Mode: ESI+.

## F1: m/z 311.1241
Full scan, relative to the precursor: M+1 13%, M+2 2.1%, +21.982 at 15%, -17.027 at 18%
#1 (119.0475 162)
#2 (119.0511 195)
#3 (120.0550 112)
#4 (123.0446 669) "C7H7O2+"
#5 (124.0468 123)
#6 (136.0765 999) "C8H10NO+"
#7 (137.0807 111)
#8 (138.9757 102)
#9 (147.0463 379)
#10 (168.0650 109) "C8H10NO3+"
#11 (190.0543 125)
#12 (200.0713 141) "C12H10NO2+"
#13 (202.0869 192) "C12H12NO2+"
#14 (213.0941 109)
Annotation: Tentatively Glutamyltyrosine, NC(CCC(=O)NC(Cc1ccc(O)cc1)C(=O)O)C(=O)O or a related isomer (C14H18N2O6, [M+H]+). (p = 0.58). Observed at 73 s. CE 15.
Structure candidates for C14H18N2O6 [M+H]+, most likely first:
  10% Glutamyltyrosine, NC(CCC(=O)NC(Cc1ccc(O)cc1)C(=O)O)C(=O)O
  6% tyrosylglutamic acid, NC(Cc1ccc(O)cc1)C(=O)NC(CCC(=O)O)C(=O)O
  4% alpha-Glutamyl-Tyrosine, NC(CCC(=O)O)C(=O)NC(Cc1ccc(O)cc1)C(=O)O
  80% not listed

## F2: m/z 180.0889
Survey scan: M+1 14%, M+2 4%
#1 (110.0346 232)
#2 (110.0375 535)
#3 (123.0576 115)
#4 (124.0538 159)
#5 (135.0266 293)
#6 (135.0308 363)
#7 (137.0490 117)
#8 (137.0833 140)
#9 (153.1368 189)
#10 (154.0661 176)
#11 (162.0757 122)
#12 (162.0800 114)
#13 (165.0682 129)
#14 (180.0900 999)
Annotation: Ion formula C7H10N5O+; adduct and structure open. A better scan would help confirm this. Observed at 103 s. CE 15.

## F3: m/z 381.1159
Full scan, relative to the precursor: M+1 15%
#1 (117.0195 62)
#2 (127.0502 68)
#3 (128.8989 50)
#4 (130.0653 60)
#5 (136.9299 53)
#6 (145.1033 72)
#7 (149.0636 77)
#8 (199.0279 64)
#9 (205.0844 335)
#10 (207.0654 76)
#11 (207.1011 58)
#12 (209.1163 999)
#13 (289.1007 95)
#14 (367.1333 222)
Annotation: Mass differences fit C6H8O6 to 205.0844. By mass alone: 130.0653 C9H8N+. Observed at 133 s. CE 15.

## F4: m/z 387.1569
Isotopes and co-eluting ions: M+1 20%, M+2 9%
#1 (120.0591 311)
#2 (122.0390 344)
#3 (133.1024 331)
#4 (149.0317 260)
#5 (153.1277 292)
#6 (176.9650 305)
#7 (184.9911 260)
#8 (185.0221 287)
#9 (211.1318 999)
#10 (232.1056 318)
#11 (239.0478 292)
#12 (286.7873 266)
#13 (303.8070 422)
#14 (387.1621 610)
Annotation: By mass alone: 133.1024 C10H13+. Observed at 147 s. CE 15.

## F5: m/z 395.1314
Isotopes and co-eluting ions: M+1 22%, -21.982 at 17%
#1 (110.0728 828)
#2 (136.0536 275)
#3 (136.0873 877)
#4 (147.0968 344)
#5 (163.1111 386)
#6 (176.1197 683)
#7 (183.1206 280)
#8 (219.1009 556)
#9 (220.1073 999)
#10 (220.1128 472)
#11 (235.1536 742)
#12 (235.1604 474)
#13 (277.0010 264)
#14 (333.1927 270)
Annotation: Mass differences fit C6H8O6 to 219.1009. Observed at 147 s. CE 15.

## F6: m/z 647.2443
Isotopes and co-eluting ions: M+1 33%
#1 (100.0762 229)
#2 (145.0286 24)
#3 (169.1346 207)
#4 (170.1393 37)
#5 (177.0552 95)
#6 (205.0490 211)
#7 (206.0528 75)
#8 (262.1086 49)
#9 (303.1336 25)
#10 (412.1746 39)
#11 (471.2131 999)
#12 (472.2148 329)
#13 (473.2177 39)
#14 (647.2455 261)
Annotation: Mass differences fit C6H8O6 to 471.2131. By mass alone: 169.1346 C9H17N2O+. Observed at 167 s. CE 15.

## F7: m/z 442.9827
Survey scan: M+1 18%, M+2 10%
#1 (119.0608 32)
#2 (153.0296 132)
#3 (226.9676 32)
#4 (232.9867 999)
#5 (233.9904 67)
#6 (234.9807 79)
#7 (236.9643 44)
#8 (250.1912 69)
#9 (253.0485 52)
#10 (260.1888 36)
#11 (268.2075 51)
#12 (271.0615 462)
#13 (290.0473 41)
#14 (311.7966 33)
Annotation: Reads as inorganic or metal-containing ion. A better scan would help confirm this. (p = 0.78). Observed at 176 s. CE 15.

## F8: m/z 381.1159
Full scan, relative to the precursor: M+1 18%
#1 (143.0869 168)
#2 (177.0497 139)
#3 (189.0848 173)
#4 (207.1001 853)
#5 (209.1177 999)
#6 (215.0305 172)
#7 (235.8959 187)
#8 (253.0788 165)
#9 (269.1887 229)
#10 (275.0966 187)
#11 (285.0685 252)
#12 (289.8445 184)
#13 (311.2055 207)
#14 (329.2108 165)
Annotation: By mass alone: 143.0869 C11H11+. Observed at 187 s. CE 15.

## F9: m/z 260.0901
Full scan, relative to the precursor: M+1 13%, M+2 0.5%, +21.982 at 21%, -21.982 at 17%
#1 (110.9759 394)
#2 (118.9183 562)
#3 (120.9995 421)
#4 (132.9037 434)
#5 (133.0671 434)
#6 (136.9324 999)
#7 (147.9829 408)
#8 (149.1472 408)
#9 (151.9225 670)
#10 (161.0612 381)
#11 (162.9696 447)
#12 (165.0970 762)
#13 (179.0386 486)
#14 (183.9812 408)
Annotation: Unassigned. Observed at 196 s. CE 15.

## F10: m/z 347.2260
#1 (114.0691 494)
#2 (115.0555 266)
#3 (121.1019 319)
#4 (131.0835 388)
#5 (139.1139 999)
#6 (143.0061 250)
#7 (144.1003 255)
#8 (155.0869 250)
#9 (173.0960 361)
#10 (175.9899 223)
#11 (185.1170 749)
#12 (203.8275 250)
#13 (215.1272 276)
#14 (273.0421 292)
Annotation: By mass alone: 121.1019 C9H13+, 115.0555 C9H7+. The spectrum may be mixed. Observed at 204 s. CE 15.

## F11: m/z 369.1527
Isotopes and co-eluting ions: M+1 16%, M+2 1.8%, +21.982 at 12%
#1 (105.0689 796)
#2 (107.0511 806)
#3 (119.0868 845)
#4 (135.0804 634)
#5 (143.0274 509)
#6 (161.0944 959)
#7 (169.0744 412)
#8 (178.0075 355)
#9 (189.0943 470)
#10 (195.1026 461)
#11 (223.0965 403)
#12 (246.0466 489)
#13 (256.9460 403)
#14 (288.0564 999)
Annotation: Ion formula C16H26NaO8+; adduct and structure open. A better scan would help confirm this. Observed at 212 s. CE 15.

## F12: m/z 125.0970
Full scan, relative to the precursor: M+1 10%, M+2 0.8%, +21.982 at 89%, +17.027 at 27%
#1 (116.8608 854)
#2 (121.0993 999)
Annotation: Best ion formula, uncertain: C8H13O+. May be an in-source fragment. Much of the strong signal is not assigned to this ion. Observed at 263 s. CE 15.

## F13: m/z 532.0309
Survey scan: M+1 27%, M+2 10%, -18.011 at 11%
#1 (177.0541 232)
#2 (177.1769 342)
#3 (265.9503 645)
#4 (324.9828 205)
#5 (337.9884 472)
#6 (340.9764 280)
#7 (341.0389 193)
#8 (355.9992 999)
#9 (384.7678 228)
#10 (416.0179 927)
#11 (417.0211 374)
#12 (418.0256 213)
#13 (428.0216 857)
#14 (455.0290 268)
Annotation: Candidate ion formulas, none certain: C19H19NO13PS+ (83% of fragment height). Mass differences fit C6H8O6 to 355.9992. Observed at 298 s. CE 15.

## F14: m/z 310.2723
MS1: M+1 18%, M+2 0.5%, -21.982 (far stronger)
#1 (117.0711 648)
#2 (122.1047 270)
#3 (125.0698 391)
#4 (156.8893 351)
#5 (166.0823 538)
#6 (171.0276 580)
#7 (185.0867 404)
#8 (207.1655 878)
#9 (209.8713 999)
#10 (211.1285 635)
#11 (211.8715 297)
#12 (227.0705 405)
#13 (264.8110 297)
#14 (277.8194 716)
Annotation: Best ion formula, uncertain: C17H37NNaO2+. Another ion of the same compound would help confirm this. Much of the strong signal is not assigned to this ion. Observed at 452 s. CE 15.

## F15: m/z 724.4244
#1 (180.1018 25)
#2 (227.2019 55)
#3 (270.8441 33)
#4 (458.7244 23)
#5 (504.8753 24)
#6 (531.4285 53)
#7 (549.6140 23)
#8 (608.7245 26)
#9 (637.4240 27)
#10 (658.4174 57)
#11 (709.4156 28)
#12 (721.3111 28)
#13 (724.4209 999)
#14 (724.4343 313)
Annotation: Candidate ion formulas, none certain: C38H62NO12+ (45% of fragment height). The spectrum may be mixed. Observed at 502 s. CE 15.

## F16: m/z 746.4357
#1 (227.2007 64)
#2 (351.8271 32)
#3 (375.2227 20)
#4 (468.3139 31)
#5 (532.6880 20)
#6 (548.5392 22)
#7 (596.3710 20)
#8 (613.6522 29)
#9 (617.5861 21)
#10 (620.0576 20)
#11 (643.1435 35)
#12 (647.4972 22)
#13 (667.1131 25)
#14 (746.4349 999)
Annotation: Reads as multiply charged ion. Another ion of the same compound would help confirm this. (p = 0.90) The spectrum may be mixed. Observed at 504 s. CE 15.

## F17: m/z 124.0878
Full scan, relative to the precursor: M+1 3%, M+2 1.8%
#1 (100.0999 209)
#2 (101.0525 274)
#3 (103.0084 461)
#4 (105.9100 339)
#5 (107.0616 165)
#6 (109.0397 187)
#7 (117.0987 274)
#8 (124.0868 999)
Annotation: Best ion formula, uncertain: C6H10N3+. A better scan would help confirm this. Much of the strong signal is not assigned to this ion. Observed at 696 s. CE 15.

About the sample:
Mass spectrometer: Waters SYNAPT G2-S
